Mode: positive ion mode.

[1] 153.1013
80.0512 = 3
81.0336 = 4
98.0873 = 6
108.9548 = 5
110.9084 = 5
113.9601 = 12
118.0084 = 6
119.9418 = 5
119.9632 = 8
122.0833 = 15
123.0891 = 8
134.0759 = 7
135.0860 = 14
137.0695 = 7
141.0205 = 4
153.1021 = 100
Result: Composition C8H13N2O+; not identified further. This scan alone may not settle the call. Observed at 757 s.

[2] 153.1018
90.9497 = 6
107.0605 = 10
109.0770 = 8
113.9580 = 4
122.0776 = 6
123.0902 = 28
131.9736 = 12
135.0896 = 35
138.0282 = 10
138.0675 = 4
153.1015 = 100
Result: Best ion formula, uncertain: C8H13N2O+. This scan alone may not settle the call. Observed at 755 s.

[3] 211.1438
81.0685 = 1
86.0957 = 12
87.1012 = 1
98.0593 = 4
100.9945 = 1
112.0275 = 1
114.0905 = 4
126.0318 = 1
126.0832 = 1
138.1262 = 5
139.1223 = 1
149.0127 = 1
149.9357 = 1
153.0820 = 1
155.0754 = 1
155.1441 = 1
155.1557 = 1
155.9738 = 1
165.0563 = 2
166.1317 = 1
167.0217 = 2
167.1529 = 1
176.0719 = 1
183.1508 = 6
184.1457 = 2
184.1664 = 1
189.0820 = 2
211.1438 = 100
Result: Tentatively Cyclo(proline-leucine), CC(C)CC1NC(=O)C2CCCN2C1=O or a related isomer (C11H18N2O2, [M+H]+). Class: Carboxylic acids and derivatives. Observed at 759 s.
Chance of each structure for C11H18N2O2 [M+H]+: Cyclo(proline-leucine), CC(C)CC1NC(=O)C2CCCN2C1=O 57% | CCCCC1NC(=O)C2CCCN2C1=O 5% | none of these 38%
Assigned peaks: 81.0685 C6H9+ | 86.0957 C5H12N+ | 98.0593 C5H8NO+ | 114.0905 C6H12NO+ | 138.1262 C9H16N+ | 139.1223 C8H15N2+ | 167.1529 C10H19N2+ | 211.1438 C11H19N2O2+ precursor

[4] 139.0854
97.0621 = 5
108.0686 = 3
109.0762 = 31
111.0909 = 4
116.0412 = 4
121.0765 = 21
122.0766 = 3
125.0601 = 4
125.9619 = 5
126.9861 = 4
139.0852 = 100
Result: Composition C7H11N2O+; not identified further. This scan alone may not settle the call. Observed at 750 s.

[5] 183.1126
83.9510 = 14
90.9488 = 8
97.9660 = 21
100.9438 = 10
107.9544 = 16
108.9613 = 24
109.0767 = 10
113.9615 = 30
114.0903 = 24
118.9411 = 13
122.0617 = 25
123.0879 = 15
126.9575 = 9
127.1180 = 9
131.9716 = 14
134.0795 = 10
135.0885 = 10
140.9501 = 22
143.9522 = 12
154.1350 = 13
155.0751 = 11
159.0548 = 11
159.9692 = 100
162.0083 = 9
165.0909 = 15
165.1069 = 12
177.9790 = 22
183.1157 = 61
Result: No annotation. Observed at 775 s.

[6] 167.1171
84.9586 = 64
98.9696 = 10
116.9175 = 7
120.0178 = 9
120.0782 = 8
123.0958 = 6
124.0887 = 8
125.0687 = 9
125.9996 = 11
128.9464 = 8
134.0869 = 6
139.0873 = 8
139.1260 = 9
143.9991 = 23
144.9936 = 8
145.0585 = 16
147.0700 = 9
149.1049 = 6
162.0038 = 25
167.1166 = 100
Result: Best ion formula, uncertain: C9H15N2O+. This scan alone may not settle the call. Much of the strong signal is not assigned to this ion. Observed at 766 s.

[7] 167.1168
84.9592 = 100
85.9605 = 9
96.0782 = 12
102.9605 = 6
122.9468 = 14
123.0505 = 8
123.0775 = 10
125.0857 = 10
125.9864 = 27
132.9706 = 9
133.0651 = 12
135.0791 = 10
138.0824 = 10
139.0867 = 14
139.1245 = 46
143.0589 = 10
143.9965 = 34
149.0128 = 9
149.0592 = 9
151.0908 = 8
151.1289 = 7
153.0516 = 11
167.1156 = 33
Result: Best ion formula, uncertain: C9H15N2O+. This scan alone may not settle the call. Much of the strong signal is not assigned to this ion. Observed at 760 s.

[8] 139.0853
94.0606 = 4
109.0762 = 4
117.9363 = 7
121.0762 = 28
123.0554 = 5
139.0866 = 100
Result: Best ion formula, uncertain: C7H11N2O+. This scan alone may not settle the call. Observed at 754 s.
Chance of each structure for C7H10N2O [M+H]+: 2-(3-methylpyrazin-2-yl)ethanol, Cc1nccnc1CCO 16% | 2-(6-methylpyrazin-2-yl)ethanol, Cc1cncc(CCO)n1 11% | 2-(5-methylpyrazin-2-yl)ethanol, Cc1cnc(CCO)cn1 3% | none of these 70%
Assigned peaks: 109.0762 C6H9N2+ | 121.0762 C7H9N2+ | 123.0554 C6H7N2O+ | 139.0866 C7H11N2O+ precursor

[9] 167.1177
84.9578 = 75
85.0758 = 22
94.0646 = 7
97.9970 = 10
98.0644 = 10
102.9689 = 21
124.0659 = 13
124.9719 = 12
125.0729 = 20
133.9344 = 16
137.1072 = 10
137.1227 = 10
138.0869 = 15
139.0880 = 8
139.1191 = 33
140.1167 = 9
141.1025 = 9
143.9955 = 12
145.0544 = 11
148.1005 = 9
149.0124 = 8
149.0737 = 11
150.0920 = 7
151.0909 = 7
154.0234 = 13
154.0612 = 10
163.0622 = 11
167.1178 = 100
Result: Likely formula C9H14N2O ([M+H]+, ion C9H15N2O+). Much of the strong signal is not assigned to this ion. Observed at 769 s.

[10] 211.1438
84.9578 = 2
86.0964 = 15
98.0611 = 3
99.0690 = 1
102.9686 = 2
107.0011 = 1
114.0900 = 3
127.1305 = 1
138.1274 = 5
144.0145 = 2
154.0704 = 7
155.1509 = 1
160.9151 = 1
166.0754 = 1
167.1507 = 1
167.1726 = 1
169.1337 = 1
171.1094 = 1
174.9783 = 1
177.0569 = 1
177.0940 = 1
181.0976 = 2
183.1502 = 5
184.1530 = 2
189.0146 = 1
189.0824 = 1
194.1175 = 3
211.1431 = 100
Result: Tentatively Cyclo(proline-leucine), CC(C)CC1NC(=O)C2CCCN2C1=O or a related isomer (C11H18N2O2, [M+H]+). Class: Carboxylic acids and derivatives. Observed at 770 s.
Chance of each structure for C11H18N2O2 [M+H]+: Cyclo(proline-leucine), CC(C)CC1NC(=O)C2CCCN2C1=O 57% | CCCCC1NC(=O)C2CCCN2C1=O 5% | none of these 38%
Assigned peaks: 86.0964 C5H12N+ | 114.0900 C6H12NO+ | 138.1274 C9H16N+ | 194.1175 C11H16NO2+ | 211.1431 C11H19N2O2+ precursor

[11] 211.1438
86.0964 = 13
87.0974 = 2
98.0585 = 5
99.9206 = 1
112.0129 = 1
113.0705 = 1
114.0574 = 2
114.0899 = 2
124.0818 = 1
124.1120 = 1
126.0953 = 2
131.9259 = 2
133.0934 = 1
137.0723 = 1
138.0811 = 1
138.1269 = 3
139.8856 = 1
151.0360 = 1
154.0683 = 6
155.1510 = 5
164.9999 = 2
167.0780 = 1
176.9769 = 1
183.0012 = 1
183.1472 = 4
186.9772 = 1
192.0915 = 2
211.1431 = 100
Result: Tentatively Cyclo(proline-leucine), CC(C)CC1NC(=O)C2CCCN2C1=O or a related isomer (C11H18N2O2, [M+H]+). Observed at 772 s.

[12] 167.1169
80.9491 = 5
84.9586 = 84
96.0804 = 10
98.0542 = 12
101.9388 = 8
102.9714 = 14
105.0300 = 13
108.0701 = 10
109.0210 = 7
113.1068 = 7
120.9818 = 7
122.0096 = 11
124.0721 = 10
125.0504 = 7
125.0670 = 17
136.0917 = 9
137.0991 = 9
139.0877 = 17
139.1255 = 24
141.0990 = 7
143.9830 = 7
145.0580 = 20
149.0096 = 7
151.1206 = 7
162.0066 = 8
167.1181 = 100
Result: Best ion formula, uncertain: C9H15N2O+. This scan alone may not settle the call. Much of the strong signal is not assigned to this ion. Observed at 768 s.

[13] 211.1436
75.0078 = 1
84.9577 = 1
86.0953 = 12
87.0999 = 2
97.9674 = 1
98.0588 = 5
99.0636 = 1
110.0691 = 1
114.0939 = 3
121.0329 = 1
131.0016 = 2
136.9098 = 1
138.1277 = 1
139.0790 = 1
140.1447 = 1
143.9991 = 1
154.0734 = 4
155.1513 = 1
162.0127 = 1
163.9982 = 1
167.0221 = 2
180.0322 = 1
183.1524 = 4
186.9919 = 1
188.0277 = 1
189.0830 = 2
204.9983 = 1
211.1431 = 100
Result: Tentatively Cyclo(proline-leucine), CC(C)CC1NC(=O)C2CCCN2C1=O or a related isomer (C11H18N2O2, [M+H]+). Class: Carboxylic acids and derivatives. Observed at 749 s.
Chance of each structure for C11H18N2O2 [M+H]+: Cyclo(proline-leucine), CC(C)CC1NC(=O)C2CCCN2C1=O 34% | CCCCC1NC(=O)C2CCCN2C1=O 5% | none of these 61%
Assigned peaks: 86.0953 C5H12N+ | 98.0588 C5H8NO+ | 138.1277 C9H16N+ | 154.0734 C7H10N2O2+• | 211.1431 C11H19N2O2+ precursor

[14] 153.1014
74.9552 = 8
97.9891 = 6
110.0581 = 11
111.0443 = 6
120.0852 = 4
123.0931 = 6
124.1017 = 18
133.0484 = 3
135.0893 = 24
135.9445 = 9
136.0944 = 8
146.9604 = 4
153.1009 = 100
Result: Composition C8H13N2O+; not identified further. This scan alone may not settle the call. Observed at 756 s.

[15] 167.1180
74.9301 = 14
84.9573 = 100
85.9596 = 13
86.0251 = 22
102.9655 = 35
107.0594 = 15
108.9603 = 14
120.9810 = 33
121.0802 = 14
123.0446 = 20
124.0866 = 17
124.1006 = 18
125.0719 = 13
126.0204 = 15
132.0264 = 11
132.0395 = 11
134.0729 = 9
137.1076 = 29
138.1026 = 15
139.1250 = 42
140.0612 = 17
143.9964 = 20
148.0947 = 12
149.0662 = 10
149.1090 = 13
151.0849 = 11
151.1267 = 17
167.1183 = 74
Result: Precursor loses CH2O to 137.1076. Small ions: 107.0594 C6H7N2+. Observed at 770 s.

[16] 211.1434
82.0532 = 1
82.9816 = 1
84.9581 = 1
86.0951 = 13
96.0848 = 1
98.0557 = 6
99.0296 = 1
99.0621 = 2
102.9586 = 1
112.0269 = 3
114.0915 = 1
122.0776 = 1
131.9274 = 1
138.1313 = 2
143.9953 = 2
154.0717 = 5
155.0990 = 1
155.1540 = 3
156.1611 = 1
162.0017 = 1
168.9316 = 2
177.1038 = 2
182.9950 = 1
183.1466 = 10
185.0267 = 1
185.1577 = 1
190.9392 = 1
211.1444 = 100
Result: Precursor loses CO to 183.1466. Small ions: 155.1540 C9H19N2+, 114.0915 C6H12NO+, 86.0951 C5H12N+. Observed at 762 s.

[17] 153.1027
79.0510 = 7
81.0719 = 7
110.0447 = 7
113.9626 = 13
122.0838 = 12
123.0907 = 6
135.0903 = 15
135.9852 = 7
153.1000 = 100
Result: Likely formula C8H12N2O ([M+H]+, ion C8H13N2O+). Observed at 750 s.

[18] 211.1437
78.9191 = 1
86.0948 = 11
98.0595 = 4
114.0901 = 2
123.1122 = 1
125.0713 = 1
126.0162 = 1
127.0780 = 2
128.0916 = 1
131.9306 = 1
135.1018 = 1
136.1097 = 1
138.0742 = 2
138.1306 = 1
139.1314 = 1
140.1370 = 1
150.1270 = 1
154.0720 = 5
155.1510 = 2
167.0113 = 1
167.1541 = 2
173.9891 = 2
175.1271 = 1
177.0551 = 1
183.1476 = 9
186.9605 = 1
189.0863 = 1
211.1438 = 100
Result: Tentatively Cyclo(proline-leucine), CC(C)CC1NC(=O)C2CCCN2C1=O or a related isomer (C11H18N2O2, [M+H]+). Class: Carboxylic acids and derivatives. Observed at 762 s.
Chance of each structure for C11H18N2O2 [M+H]+: Cyclo(proline-leucine), CC(C)CC1NC(=O)C2CCCN2C1=O 57% | CCCCC1NC(=O)C2CCCN2C1=O 7% | none of these 36%
Assigned peaks: 86.0948 C5H12N+ | 98.0595 C5H8NO+ | 114.0901 C6H12NO+ | 150.1270 C10H16N+ | 154.0720 C7H10N2O2+• | 167.1541 C10H19N2+ | 183.1476 C10H19N2O+ | 211.1438 C11H19N2O2+ precursor

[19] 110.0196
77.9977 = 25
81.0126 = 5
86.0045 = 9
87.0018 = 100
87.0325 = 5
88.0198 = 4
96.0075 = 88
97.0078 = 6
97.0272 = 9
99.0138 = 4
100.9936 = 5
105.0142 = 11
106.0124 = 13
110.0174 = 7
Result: Likely magnesium adduct ion: MgC2H7O2Na+. This scan alone may not settle the call. Observed at 747 s.

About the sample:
Source: Escherichia coli
Instrument: maXis 4G
This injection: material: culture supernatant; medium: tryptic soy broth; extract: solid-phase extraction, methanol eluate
Title: AMG Bloom Attack
Tags: bacteria, cultures, bloom
Accession: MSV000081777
